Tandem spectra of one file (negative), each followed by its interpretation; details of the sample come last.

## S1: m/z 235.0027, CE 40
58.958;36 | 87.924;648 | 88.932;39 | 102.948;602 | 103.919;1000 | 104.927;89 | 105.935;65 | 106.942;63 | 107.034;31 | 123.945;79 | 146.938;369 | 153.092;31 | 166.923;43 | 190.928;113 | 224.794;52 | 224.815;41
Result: Likely inorganic or metal-containing ion. Estimated probability 0.80. The spectrum may be mixed. tR 285 s.

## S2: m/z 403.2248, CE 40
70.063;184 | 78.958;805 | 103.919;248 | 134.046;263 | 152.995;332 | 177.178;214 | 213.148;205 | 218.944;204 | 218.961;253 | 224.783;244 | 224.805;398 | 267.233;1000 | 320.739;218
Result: Fragments: 267.233 C17H31O2-, 213.148 C12H21O3-, 152.995 C3H6O5P-, 78.958 O3P-. Ion formula probably C20H36O6P-. Estimated probability 0.55. The spectrum may be mixed. tR 282 s.
Chance of each structure for C20H37O6P [M-H]-: 0.30 CCCCCCC1CC1CCCCCCCC(=O)OCC1COP(=O)(O)O1 | 0.70 not listed

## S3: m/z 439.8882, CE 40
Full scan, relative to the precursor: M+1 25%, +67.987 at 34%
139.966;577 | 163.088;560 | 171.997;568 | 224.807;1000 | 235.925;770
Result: Likely inorganic or metal-containing ion. Estimated probability 0.65. tR 286 s.

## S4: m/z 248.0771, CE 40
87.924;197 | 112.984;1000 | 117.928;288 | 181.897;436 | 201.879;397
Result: Likely inorganic or metal-containing ion. A better scan would help confirm this. Estimated probability 0.78. The spectrum may be mixed. tR 284 s.

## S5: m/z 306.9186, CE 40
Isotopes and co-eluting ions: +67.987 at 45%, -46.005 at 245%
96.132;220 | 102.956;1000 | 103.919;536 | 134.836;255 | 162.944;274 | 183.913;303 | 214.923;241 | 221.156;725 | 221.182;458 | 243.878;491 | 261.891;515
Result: Likely inorganic or metal-containing ion. Estimated probability 0.65. tR 284 s.

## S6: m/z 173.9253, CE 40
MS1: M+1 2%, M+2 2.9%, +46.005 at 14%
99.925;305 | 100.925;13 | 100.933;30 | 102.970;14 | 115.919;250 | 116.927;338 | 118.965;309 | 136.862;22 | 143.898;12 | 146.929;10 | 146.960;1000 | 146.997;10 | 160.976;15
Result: Likely inorganic or metal-containing ion. Estimated probability 0.80. tR 282 s.

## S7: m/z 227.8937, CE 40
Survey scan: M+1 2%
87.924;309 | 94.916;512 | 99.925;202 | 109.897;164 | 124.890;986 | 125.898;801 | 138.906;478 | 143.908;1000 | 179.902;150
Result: Likely inorganic or metal-containing ion. Estimated probability 0.80. tR 284 s.

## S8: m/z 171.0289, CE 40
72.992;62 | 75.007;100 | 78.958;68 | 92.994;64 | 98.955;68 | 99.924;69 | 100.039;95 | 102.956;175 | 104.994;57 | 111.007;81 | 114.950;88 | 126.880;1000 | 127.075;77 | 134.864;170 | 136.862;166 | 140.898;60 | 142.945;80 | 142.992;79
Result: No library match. No confident formula. The spectrum may be mixed. tR 281 s.

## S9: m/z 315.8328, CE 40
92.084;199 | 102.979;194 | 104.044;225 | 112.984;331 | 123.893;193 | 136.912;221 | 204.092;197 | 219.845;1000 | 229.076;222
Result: Likely inorganic or metal-containing ion. Estimated probability 0.65. tR 283 s.

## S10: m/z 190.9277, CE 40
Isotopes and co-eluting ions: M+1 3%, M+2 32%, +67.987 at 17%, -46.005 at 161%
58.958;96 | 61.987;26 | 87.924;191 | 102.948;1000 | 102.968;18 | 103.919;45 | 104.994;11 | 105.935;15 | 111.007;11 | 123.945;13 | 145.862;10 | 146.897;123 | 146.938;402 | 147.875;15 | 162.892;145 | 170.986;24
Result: Likely inorganic or metal-containing ion. Estimated probability 0.80. tR 284 s.

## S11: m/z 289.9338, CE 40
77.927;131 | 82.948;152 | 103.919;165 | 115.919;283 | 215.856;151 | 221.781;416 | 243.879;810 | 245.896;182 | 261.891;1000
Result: Likely inorganic or metal-containing ion. Estimated probability 0.80. tR 281 s.

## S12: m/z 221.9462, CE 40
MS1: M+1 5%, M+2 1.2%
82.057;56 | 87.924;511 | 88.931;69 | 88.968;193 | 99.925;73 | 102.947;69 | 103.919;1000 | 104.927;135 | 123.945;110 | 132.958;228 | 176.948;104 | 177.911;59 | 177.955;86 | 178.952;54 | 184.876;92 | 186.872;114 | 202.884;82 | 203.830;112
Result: Likely inorganic or metal-containing ion. Estimated probability 0.80. tR 284 s.

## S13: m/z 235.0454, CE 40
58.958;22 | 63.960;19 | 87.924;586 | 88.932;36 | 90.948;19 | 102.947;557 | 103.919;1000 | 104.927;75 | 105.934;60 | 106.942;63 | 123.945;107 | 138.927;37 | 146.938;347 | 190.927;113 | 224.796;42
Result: Likely inorganic or metal-containing ion. Estimated probability 0.80. The spectrum may be mixed. tR 282 s.

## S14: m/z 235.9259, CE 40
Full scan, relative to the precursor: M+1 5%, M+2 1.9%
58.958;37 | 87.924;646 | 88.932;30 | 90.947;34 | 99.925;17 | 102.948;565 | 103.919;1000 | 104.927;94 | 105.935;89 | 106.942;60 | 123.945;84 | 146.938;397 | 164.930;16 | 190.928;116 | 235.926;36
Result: Likely inorganic or metal-containing ion. Estimated probability 0.80. tR 284 s.

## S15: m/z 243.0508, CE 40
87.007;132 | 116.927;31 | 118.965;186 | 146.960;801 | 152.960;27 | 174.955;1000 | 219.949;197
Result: Likely inorganic or metal-containing ion. Estimated probability 0.80. The spectrum may be mixed. tR 283 s.

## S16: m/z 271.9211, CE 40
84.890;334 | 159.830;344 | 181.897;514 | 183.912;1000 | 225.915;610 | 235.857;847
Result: Likely inorganic or metal-containing ion. Estimated probability 0.80. The spectrum may be mixed. tR 282 s.

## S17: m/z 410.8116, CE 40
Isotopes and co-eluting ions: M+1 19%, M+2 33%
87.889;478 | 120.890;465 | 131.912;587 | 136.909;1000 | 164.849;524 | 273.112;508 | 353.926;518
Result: Likely inorganic or metal-containing ion. Estimated probability 0.65. tR 282 s.

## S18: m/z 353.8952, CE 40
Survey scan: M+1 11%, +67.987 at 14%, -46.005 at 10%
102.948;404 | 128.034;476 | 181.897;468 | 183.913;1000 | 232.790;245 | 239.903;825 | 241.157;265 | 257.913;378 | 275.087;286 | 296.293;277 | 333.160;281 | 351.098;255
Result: Likely inorganic or metal-containing ion. Estimated probability 0.80. tR 285 s.

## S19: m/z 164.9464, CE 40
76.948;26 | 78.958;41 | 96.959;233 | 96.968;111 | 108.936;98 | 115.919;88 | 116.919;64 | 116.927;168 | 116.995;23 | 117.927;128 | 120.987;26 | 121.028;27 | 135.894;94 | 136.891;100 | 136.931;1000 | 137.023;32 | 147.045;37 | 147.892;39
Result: Likely inorganic or metal-containing ion. Estimated probability 0.80. The spectrum may be mixed. tR 284 s.

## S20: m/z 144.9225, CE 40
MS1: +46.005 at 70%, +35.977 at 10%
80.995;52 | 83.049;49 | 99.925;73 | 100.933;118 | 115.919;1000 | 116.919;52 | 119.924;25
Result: Likely iron adduct ion: FeC2HO4-. Estimated probability 0.96. tR 282 s.

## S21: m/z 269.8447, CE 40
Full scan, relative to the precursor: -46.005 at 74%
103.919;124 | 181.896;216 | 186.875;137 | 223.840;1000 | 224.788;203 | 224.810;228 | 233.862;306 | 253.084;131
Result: Likely inorganic or metal-containing ion. Estimated probability 0.80. tR 283 s.

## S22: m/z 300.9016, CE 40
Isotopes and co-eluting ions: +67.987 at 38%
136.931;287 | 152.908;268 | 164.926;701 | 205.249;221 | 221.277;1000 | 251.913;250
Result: Likely inorganic or metal-containing ion. Estimated probability 0.65. tR 284 s.

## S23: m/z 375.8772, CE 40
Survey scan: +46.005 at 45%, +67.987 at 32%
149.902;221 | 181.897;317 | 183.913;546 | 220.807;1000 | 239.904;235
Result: Likely inorganic or metal-containing ion. Estimated probability 0.65. tR 283 s.

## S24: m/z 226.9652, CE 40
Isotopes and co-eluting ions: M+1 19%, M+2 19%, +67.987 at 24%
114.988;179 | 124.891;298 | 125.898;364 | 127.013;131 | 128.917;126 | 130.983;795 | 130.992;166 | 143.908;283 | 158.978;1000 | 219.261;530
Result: Likely inorganic or metal-containing ion. Estimated probability 0.80. tR 285 s.

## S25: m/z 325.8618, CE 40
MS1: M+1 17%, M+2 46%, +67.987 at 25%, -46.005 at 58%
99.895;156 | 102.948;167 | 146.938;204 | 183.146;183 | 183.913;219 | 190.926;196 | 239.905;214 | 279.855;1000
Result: Likely inorganic or metal-containing ion. Estimated probability 0.65. tR 285 s.

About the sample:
Organism: Edwardsiella tarda
Acquired on: Agilent 6470A
Treatment: exogenous L-arginine
Time: 5 h
Material: Bacterial cells
Strain: ATCC 15947
Medium: M9 minimal medium
This injection: sample source: Wild-type
Title: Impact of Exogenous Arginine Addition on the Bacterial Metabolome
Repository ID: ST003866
